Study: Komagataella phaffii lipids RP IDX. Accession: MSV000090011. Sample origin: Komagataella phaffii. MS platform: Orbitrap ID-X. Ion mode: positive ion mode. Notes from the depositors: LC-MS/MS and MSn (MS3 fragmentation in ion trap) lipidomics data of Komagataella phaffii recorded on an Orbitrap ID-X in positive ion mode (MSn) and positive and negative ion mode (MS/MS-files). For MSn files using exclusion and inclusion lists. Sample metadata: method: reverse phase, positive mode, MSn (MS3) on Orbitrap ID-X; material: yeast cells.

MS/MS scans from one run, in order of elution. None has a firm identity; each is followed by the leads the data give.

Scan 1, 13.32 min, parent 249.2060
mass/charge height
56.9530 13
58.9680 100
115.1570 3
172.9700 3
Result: Ion formula C13H29O4+; adduct and structure open. A better scan would help confirm this. Some main peaks are unassigned, so the spectrum may be mixed.

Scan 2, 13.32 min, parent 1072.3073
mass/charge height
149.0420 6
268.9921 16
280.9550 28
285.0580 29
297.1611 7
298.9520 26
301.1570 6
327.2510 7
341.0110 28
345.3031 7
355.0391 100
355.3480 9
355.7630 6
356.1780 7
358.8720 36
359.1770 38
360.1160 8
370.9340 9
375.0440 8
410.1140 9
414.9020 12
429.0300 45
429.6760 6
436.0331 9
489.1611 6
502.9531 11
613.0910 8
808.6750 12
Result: Likely siloxane background ion. A better scan would help confirm this. Estimated probability 0.93.

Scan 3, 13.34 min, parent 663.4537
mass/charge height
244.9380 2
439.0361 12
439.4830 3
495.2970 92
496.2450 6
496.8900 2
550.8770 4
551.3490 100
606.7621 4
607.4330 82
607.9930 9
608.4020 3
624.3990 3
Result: Ion formula C42H64O4P+; adduct and structure open. A better scan would help confirm this. Some main peaks are unassigned, so the spectrum may be mixed.

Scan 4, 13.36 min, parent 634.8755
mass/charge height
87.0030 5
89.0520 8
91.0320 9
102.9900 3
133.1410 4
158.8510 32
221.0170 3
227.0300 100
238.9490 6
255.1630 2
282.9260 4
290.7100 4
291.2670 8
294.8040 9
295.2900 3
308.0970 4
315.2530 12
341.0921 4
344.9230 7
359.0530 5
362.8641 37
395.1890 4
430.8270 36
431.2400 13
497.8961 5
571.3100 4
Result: Likely inorganic or metal-containing ion. A better scan would help confirm this. Estimated probability 0.78.

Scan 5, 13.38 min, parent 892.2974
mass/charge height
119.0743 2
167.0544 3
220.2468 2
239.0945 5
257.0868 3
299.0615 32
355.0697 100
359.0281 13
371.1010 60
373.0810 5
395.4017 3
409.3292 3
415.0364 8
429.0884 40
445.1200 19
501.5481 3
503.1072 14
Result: Likely siloxane background ion. Estimated probability 0.95.

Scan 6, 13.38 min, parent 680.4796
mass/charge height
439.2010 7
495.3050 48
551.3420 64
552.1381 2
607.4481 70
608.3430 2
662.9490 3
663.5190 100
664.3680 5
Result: Ion formula C42H67NO4P+; adduct and structure open. Another ion of the same compound would help confirm this. Some main peaks are unassigned, so the spectrum may be mixed.

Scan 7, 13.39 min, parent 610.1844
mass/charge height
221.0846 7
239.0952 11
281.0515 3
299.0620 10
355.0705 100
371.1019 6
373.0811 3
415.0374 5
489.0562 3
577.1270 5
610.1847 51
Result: Likely siloxane background ion. Estimated probability 0.95.

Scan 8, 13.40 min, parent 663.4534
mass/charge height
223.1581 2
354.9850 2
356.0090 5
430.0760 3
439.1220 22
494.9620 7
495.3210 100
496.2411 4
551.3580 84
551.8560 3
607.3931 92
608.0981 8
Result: Ion formula C42H64O4P+; adduct and structure open. A better scan would help confirm this. Some main peaks are unassigned, so the spectrum may be mixed.

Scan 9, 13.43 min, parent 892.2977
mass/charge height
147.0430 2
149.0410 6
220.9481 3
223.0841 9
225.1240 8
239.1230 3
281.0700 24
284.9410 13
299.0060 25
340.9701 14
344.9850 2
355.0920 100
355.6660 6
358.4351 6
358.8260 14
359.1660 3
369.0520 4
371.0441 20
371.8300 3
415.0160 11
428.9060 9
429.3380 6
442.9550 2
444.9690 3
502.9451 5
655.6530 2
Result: Likely siloxane background ion. A better scan would help confirm this. Estimated probability 0.93.

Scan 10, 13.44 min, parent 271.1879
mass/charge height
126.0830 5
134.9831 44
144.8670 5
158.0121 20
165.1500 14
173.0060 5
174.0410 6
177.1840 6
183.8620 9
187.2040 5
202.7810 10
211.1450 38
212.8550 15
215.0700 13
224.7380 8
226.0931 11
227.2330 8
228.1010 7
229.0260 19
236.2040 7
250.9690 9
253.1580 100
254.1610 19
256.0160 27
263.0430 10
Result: Ion formula C13H28NaO4+; adduct and structure open. Another ion of the same compound would help confirm this. Some main peaks are unassigned, so the spectrum may be mixed.

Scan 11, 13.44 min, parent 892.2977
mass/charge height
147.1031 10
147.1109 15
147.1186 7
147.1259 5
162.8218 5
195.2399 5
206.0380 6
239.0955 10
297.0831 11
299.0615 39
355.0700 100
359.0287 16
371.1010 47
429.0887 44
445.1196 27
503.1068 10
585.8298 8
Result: Likely siloxane background ion. Estimated probability 0.95.

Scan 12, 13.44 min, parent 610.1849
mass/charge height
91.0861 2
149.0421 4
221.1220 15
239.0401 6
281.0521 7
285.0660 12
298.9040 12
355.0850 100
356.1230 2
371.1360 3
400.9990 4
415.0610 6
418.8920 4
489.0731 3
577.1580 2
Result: Likely siloxane background ion. A better scan would help confirm this. Estimated probability 0.93.

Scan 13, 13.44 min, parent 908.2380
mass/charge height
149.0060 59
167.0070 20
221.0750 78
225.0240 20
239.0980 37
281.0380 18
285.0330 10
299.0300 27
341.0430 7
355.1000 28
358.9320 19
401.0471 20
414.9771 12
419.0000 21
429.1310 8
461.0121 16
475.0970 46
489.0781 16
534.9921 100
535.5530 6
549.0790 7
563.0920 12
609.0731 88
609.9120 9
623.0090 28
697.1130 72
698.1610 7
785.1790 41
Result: Likely siloxane background ion. A better scan would help confirm this. Estimated probability 0.93.

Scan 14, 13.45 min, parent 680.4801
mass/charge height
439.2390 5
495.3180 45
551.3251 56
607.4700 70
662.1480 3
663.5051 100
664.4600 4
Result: Ion formula C42H67NO4P+; adduct and structure open. Another ion of the same compound would help confirm this. Some main peaks are unassigned, so the spectrum may be mixed.

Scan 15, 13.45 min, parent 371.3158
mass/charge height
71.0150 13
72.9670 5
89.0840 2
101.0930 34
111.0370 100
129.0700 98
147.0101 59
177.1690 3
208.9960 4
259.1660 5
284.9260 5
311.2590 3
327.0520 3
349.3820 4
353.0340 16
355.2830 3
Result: Ion formula C22H43O4+; adduct and structure open. A better scan would help confirm this. Some main peaks are unassigned, so the spectrum may be mixed.

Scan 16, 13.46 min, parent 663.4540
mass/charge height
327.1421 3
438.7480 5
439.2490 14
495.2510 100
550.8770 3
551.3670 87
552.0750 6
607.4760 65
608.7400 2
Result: Ion formula C42H64O4P+; adduct and structure open. A better scan would help confirm this.

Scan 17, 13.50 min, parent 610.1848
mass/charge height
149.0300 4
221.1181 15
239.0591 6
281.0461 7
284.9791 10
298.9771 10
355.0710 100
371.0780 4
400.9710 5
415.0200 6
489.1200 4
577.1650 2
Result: Likely siloxane background ion. A better scan would help confirm this. Estimated probability 0.93.

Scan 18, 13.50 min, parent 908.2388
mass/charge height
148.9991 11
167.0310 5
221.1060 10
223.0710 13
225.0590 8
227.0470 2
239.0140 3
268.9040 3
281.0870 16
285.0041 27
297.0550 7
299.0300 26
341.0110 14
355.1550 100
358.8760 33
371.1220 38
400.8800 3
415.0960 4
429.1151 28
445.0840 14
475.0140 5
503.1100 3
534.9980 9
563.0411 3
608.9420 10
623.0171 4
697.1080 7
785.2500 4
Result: Likely siloxane background ion. A better scan would help confirm this. Estimated probability 0.93.

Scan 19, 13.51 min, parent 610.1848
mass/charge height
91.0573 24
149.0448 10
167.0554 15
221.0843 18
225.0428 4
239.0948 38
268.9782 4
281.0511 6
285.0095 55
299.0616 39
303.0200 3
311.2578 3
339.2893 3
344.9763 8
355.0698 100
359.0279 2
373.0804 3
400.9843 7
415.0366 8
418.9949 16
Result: Likely siloxane background ion. Estimated probability 0.95.
